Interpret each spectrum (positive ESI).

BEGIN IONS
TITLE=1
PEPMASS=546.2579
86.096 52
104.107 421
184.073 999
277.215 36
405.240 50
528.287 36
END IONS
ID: Low-mass fragments fit 104.107 C5H14NO+, 86.096 C5H12N+. Retention 13.5 min.

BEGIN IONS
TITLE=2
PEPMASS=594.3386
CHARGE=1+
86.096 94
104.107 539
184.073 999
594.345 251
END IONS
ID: Low-mass fragments fit 104.107 C5H14NO+, 86.096 C5H12N+. Formula candidates: C33H49NNaO7+ (85% of fragment height). Retention 13.5 min.

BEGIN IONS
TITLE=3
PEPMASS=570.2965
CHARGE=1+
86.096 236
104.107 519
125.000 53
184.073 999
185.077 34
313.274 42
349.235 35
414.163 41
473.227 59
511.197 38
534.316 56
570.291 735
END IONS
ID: Low-mass fragments fit 104.107 C5H14NO+, 86.096 C5H12N+. Retention 13.5 min.

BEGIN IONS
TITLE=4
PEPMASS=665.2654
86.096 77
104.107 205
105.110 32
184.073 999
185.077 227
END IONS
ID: Low-mass fragments fit 104.107 C5H14NO+, 86.096 C5H12N+. Retention 13.5 min.

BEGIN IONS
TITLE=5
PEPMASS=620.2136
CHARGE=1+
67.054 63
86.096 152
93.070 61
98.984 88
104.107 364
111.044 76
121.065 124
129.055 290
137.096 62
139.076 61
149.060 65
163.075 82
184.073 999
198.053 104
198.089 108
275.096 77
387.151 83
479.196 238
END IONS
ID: Precursor loses C2H8NO4P to 479.196. Low-mass fragments fit 139.076 C8H11O2+, 137.096 C9H13O+, 129.055 C6H9O3+, 121.065 C8H9O+, 111.044 C6H7O2+, 104.107 C5H14NO+, 93.070 C7H9+, 86.096 C5H12N+, 67.054 C5H7+. Retention 13.5 min.

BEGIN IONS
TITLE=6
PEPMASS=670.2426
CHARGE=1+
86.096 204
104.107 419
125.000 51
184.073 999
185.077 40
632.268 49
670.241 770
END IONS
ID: Low-mass fragments fit 104.107 C5H14NO+, 86.096 C5H12N+. Retention 13.5 min.

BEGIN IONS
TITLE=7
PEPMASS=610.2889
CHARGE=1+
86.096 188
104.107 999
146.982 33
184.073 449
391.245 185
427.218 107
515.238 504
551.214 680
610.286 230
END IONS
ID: Low-mass fragments fit 104.107 C5H14NO+, 86.096 C5H12N+. Retention 13.5 min.

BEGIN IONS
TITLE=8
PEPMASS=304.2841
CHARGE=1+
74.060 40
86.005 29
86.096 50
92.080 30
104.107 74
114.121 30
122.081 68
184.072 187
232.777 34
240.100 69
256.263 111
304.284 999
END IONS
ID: Low-mass fragments fit 122.081 C4H12NO3+, 104.107 C5H14NO+, 86.096 C5H12N+, 74.060 C3H8NO+. Retention 13.5 min.

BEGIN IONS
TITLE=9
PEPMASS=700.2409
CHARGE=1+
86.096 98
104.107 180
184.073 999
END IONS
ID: Low-mass fragments fit 104.107 C5H14NO+, 86.096 C5H12N+. Retention 13.6 min.

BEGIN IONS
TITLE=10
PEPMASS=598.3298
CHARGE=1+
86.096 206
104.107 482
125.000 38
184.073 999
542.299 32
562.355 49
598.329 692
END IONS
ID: Low-mass fragments fit 104.107 C5H14NO+, 86.096 C5H12N+. Retention 13.6 min.

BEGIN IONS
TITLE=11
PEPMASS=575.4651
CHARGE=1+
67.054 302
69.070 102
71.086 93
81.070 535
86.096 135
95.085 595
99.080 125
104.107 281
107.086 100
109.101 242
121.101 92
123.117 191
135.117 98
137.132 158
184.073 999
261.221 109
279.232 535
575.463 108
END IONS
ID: Low-mass fragments fit 137.132 C10H17+, 135.117 C10H15+, 123.117 C9H15+, 121.101 C9H13+, 109.101 C8H13+, 107.086 C8H11+, 104.107 C5H14NO+, 99.080 C6H11O+, 95.085 C7H11+, 86.096 C5H12N+, 81.070 C6H9+, 71.086 C5H11+, 69.070 C5H9+, 67.054 C5H7+. Retention 13.6 min.

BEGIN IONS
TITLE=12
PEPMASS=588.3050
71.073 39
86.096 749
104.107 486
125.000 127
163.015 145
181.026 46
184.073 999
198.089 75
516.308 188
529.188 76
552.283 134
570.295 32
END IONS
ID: Precursor loses 2 H2O to 552.283. Low-mass fragments fit 104.107 C5H14NO+, 86.096 C5H12N+. Retention 13.6 min.

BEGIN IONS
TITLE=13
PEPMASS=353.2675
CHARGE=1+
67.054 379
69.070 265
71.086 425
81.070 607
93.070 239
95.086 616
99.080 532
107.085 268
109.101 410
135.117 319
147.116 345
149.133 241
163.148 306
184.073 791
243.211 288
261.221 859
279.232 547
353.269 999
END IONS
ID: Low-mass fragments fit 163.148 C12H19+, 149.133 C11H17+, 147.116 C11H15+, 135.117 C10H15+, 109.101 C8H13+, 107.085 C8H11+, 99.080 C6H11O+, 95.086 C7H11+, 93.070 C7H9+, 81.070 C6H9+, 71.086 C5H11+, 69.070 C5H9+, 67.054 C5H7+. Retention 13.6 min.

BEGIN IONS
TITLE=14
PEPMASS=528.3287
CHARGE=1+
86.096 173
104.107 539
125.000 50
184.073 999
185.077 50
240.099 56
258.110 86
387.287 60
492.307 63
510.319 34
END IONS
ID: Tentatively the lipid LPC 16:0;O2 (C24H50NO9P, [M+H]+). (p = 0.84). Retention 13.6 min.
Fragment ions: 86.096 = C5H12N+ | 104.107 = C5H14NO+ | 125.000 = C2H6O4P+ | 184.073 = C5H15NO4P+ | 240.099 = C8H19NO5P+ | 258.110 = C8H21NO6P+ | 492.307 = C24H47NO7P+

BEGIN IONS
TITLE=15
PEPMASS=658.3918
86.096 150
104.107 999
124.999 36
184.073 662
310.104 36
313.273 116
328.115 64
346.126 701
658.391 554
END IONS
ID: Best ion formula, uncertain: C30H61NO12P+. (p = 0.62). Retention 13.6 min.
Fragment ions: 86.096 = C5H12N+ | 104.107 = C5H14NO+ | 184.073 = C5H15NO4P+ | 313.273 = C19H37O3+ | 328.115 = C11H23NO8P+ | 346.126 = C11H25NO9P+ | 658.391 = precursor

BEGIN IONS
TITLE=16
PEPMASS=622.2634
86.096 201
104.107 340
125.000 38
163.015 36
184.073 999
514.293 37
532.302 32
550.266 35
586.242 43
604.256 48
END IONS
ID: Low-mass fragments fit 104.107 C5H14NO+, 86.096 C5H12N+. Formula candidates: C32H41NNaO10+ (86% of fragment height). Retention 13.6 min.

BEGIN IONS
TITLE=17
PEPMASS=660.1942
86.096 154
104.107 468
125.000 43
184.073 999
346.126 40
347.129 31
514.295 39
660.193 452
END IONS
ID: Low-mass fragments fit 104.107 C5H14NO+, 86.096 C5H12N+. Retention 13.6 min.

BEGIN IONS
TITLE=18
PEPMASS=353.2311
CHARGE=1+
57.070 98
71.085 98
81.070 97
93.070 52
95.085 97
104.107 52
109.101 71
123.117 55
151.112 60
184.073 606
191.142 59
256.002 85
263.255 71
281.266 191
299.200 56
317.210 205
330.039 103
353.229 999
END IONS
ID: Precursor loses 2 H2O to 317.210. Low-mass fragments fit 151.112 C10H15O+, 123.117 C9H15+, 109.101 C8H13+, 104.107 C5H14NO+, 95.085 C7H11+, 93.070 C7H9+, 81.070 C6H9+, 71.085 C5H11+, 57.070 C4H9+. Retention 13.7 min.

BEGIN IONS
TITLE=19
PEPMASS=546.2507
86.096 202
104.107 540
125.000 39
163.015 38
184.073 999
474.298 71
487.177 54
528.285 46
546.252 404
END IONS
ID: Low-mass fragments fit 104.107 C5H14NO+, 86.096 C5H12N+. Formula candidates: C23H41NNaO12+ (77% of fragment height). Retention 13.7 min.

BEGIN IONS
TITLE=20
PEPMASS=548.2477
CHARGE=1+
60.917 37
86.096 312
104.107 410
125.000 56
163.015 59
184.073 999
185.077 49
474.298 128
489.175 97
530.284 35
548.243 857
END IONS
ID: Low-mass fragments fit 104.107 C5H14NO+, 86.096 C5H12N+. Retention 13.7 min.

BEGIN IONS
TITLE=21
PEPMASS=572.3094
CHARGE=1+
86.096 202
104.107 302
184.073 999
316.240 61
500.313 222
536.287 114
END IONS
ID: Precursor loses 2 H2O to 536.287. Low-mass fragments fit 104.107 C5H14NO+, 86.096 C5H12N+. Retention 13.7 min.

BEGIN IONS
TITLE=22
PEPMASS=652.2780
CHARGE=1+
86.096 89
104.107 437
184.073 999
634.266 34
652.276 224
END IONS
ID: Formula candidates: C26H47NNaO16+ (96% of fragment height). The first would be C26H47NO16 as [M+Na]+. Assuming C26H47NNaO16+: main product ions: 104.107 C5H14NO+, 86.096 C5H12N+. Retention 13.7 min.

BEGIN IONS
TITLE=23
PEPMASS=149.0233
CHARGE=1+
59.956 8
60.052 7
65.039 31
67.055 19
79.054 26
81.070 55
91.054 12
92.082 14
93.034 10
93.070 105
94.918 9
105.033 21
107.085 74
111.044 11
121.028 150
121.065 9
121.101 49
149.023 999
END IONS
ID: Composition C8H5O3+; not identified further. Retention 13.7 min.

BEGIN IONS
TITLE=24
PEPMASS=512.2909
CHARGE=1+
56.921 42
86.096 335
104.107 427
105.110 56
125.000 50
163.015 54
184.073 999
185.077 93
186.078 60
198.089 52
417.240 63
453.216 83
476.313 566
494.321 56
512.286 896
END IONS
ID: Precursor loses HCl to 476.313. Low-mass fragments fit 104.107 C5H14NO+, 86.096 C5H12N+. Retention 13.7 min.

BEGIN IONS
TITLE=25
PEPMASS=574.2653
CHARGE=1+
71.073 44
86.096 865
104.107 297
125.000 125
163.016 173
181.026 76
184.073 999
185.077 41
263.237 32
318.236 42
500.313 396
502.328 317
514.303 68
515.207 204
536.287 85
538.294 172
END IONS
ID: Low-mass fragments fit 104.107 C5H14NO+, 86.096 C5H12N+. Retention 13.7 min.

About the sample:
Species: Homo sapiens
Run details: material: plasma; method: LC-MS/MS positive, data-dependent MS2 setting IE1
Dataset: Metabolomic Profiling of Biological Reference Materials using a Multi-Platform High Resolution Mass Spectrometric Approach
